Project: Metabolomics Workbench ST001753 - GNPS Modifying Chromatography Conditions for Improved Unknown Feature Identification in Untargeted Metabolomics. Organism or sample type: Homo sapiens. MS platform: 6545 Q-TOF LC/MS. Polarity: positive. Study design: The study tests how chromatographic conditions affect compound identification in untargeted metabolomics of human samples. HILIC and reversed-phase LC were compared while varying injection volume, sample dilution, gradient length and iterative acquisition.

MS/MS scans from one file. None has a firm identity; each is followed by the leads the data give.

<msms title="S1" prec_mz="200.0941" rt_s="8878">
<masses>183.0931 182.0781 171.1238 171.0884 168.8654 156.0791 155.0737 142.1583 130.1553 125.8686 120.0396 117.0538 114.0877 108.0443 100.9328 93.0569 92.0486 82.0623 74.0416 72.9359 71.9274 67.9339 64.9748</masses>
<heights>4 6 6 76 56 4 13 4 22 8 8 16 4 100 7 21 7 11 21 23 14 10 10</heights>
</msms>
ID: By mass alone: 92.0486 C6H6N+.

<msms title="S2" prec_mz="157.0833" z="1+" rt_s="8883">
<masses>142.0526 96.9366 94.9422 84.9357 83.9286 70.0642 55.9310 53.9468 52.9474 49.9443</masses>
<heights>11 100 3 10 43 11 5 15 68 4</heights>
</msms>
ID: Reads as inorganic or metal-containing ion. Confidence 0.80.

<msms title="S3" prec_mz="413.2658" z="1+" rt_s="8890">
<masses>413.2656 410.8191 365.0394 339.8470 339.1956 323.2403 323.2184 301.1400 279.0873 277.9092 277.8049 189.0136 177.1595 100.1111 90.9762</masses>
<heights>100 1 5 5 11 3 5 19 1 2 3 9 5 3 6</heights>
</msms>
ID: [M+Na]+ of C24H38O4; a weak lead is Diisooctyl phthalate, CC(C)CCCCCOC(=O)c1ccccc1C(=O)OCCCCCC(C)C or something close to it.

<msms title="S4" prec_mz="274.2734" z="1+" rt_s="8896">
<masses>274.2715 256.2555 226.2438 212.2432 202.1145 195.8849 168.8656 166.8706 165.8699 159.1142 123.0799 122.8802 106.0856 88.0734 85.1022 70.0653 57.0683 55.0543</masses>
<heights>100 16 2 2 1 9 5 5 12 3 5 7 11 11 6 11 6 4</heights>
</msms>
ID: Composition C16H36NO2+; not identified further.

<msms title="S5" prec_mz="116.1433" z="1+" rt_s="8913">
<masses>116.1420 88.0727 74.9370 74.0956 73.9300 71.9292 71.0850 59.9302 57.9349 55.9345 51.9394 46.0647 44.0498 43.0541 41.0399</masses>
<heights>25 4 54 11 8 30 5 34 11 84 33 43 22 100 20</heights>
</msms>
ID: Ion C7H18N+, likely [M+H]+ of C7H17N; structure open. Some main peaks are unassigned, so the spectrum may be mixed.

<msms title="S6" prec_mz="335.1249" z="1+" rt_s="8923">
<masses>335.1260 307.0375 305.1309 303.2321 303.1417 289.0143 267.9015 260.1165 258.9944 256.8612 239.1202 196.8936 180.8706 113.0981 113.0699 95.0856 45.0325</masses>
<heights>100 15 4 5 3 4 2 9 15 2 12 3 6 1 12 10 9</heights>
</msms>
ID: By mass alone: 113.0699 C5H9N2O+, 95.0856 C7H11+, 45.0325 C2H5O+.

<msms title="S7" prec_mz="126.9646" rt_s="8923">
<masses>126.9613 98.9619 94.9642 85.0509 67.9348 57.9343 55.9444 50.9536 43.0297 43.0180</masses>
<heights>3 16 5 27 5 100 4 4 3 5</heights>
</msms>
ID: Reads as inorganic or metal-containing ion. Confidence 0.80.

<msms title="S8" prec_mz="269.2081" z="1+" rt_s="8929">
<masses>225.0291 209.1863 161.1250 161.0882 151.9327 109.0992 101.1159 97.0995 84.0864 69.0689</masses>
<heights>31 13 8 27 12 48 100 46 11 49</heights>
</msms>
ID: Mass differences fit C2H4O2 to 209.1863. By mass alone: 69.0689 C5H9+.
